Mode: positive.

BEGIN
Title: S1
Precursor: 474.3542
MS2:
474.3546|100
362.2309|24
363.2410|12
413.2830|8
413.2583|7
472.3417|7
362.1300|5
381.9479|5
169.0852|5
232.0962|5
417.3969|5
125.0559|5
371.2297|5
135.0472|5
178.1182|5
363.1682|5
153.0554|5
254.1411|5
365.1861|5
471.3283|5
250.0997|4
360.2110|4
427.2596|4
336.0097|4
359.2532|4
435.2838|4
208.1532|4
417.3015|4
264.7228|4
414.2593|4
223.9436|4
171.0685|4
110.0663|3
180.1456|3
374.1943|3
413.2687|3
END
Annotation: Tentative composition C29H48NO4+. This scan alone may not settle the call. RT = 587 s

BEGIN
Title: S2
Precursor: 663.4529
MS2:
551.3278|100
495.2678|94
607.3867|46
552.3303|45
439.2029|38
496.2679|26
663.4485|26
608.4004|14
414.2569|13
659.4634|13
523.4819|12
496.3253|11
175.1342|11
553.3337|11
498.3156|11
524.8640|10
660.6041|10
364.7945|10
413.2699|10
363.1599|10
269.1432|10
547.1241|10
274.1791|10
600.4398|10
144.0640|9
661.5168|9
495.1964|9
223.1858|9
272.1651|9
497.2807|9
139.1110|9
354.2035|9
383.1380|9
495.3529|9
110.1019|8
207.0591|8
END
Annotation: Tentatively Tris(2,4-di-tert-butylphenyl)phosphate, CC(C)(C)c1ccc(OP(=O)(Oc2ccc(C(C)(C)C)cc2C(C)(C)C)Oc2ccc(C(C)(C)C)cc2C(C)(C)C)c(C(C)(C)C)c1 (C42H63O4P, [M+H]+). RT = 589 s.
Assigned peaks: 139.1110 C9H15O+; 383.1380 C22H24O4P+; 439.2029 C26H32O4P+; 495.2678 C30H40O4P+ loss of C12H24; 497.2807 C30H42O4P+ loss of C12H22; 551.3278 C34H48O4P+ loss of C8H16; 607.3867 C38H56O4P+ loss of C4H8; 663.4485 precursor
Ranked candidates for C42H63O4P [M+H]+: Tris(2,4-di-tert-butylphenyl)phosphate, CC(C)(C)c1ccc(OP(=O)(Oc2ccc(C(C)(C)C)cc2C(C)(C)C)Oc2ccc(C(C)(C)C)cc2C(C)(C)C)c(C(C)(C)C)c1 0.50; tris(2,5-ditert-butylphenyl) phosphate, CC(C)(C)c1ccc(C(C)(C)C)c(OP(=O)(Oc2cc(C(C)(C)C)ccc2C(C)(C)C)Oc2cc(C(C)(C)C)ccc2C(C)(C)C)c1 0.05; tris(3,5-ditert-butylphenyl) phosphate, CC(C)(C)c1cc(OP(=O)(Oc2cc(C(C)(C)C)cc(C(C)(C)C)c2)Oc2cc(C(C)(C)C)cc(C(C)(C)C)c2)cc(C(C)(C)C)c1 0.05; tris(3,4-ditert-butylphenyl) phosphate, CC(C)(C)c1ccc(OP(=O)(Oc2ccc(C(C)(C)C)c(C(C)(C)C)c2)Oc2ccc(C(C)(C)C)c(C(C)(C)C)c2)cc1C(C)(C)C 0.03; none of these 0.37

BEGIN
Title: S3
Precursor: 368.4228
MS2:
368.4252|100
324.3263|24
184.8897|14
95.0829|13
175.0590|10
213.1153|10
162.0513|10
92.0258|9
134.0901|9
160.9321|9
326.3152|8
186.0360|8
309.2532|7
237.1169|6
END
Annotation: Tentative composition C25H54N+. This scan alone may not settle the call. RT = 770 s

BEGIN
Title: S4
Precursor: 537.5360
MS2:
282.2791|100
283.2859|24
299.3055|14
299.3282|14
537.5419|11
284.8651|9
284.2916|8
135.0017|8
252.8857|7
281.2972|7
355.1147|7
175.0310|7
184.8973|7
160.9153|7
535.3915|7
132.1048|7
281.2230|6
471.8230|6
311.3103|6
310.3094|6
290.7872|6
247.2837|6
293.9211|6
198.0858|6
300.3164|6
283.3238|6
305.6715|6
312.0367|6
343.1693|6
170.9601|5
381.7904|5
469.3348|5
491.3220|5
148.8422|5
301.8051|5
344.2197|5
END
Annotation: Tentative composition C34H69N2O2+. RT = 650 s.
Assigned peaks: 282.2791 C18H36NO+; 299.3055 C18H39N2O+; 299.3282 C20H43O+; 310.3094 C20H40NO+
Ranked candidates for C34H68N2O2 [M+H]+: N-[2-(hexadecanoylamino)ethyl]hexadecanamide, CCCCCCCCCCCCCCCC(=O)NCCNC(=O)CCCCCCCCCCCCCCC 0.20; 2-hexyl-N-[2-(2-hexyldecanoylamino)ethyl]decanamide, CCCCCCCCC(CCCCCC)C(=O)NCCNC(=O)C(CCCCCC)CCCCCCCC 0.04; none of these 0.76

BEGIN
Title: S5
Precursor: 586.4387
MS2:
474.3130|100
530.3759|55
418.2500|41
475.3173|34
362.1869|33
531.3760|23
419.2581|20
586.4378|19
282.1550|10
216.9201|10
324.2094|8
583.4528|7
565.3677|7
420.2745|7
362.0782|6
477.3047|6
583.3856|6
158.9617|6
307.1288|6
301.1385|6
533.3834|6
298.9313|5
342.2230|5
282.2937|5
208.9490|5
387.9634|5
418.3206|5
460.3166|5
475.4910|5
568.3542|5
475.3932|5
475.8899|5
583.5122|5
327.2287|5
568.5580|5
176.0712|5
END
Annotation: C36H61NO3P+; most likely C36H60NO3P as [M+H]+. No structure assigned. Class: Benzene and substituted derivatives. RT = 710 s.
Assigned peaks: 362.1869 C20H29NO3P+; 418.2500 C24H37NO3P+ loss of C12H24; 474.3130 C28H45NO3P+ loss of C8H16; 530.3759 C32H53NO3P+ loss of C4H8; 586.4378 precursor
Ranked candidates for C36H60NO3P [M+H]+: CCCCN(CCCC)P(=O)(Oc1ccc(C(C)(C)C)cc1C(C)(C)C)Oc1ccc(C(C)(C)C)cc1C(C)(C)C (in silico) 0.11; CC(C)(C)c1cc(C(C)(C)C)c(OP(N)(=O)Oc2c(C(C)(C)C)cc(C(C)(C)C)cc2C(C)(C)C)c(C(C)(C)C)c1 (in silico) 0.03; none of these 0.86

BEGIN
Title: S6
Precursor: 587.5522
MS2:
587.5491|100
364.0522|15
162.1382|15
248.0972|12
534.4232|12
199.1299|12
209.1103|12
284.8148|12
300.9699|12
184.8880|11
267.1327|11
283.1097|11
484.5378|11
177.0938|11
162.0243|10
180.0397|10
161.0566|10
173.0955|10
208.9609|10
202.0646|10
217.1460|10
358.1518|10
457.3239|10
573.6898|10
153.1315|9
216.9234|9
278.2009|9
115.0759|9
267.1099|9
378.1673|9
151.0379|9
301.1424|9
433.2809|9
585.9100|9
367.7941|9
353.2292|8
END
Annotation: Composition C36H72N2NaO2+; not identified further. Another ion of the same compound would help confirm this. Much of the strong signal is not assigned to this ion. RT = 622 s

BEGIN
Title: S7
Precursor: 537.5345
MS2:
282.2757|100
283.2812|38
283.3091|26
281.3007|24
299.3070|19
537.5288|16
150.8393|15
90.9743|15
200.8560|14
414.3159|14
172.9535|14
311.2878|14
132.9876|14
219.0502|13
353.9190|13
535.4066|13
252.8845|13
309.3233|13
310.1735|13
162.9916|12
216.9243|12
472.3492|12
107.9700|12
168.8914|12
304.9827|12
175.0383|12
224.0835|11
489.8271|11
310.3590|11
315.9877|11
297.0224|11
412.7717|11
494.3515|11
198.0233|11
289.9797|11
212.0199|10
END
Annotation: Tentative composition C34H69N2O2+. Much of the strong signal is not assigned to this ion. RT = 663 s

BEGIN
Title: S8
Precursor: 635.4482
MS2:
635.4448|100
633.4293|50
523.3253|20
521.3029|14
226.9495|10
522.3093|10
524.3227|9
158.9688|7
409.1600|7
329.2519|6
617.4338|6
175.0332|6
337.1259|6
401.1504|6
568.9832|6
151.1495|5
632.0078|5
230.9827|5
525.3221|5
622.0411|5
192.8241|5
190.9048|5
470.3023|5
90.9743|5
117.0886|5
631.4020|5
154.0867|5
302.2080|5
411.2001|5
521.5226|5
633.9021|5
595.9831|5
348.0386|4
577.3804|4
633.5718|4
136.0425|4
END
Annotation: Losses from the precursor: H2O to 617.4338. Small ions: 154.0867 C8H12NO2+. RT = 654 s

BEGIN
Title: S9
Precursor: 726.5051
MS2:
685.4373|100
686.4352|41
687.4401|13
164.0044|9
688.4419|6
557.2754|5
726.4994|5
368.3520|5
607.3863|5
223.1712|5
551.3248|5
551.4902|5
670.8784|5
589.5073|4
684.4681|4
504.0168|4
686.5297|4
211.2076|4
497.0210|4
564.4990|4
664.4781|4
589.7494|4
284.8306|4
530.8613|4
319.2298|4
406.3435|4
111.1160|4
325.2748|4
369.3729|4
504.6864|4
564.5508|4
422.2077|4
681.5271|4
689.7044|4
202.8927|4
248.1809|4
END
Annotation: Tentative composition C38H74NNaO8P+. Much of the strong signal is not assigned to this ion. RT = 543 s

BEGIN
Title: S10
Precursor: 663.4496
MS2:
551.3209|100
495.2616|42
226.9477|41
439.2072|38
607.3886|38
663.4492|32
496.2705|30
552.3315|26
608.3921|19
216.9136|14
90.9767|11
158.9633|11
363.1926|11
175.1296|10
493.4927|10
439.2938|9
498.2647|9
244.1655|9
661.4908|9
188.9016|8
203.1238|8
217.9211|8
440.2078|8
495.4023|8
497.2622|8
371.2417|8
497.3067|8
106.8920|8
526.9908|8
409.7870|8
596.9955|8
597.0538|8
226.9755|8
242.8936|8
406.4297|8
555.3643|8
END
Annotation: Composition C42H64O4P+; not identified further. This scan alone may not settle the call. RT = 780 s

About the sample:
Source given for the study: Homo sapiens
Acquired on: maXis
Preparation in this study: Isolates grown on Todd Hewitt agar plates, extracted and analyzed by LC-MS on a maXis qTOF.
Material: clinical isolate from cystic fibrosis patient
Medium: Todd Hewitt agar
Title: CF Strains Todd Hewitt Agar
Accession: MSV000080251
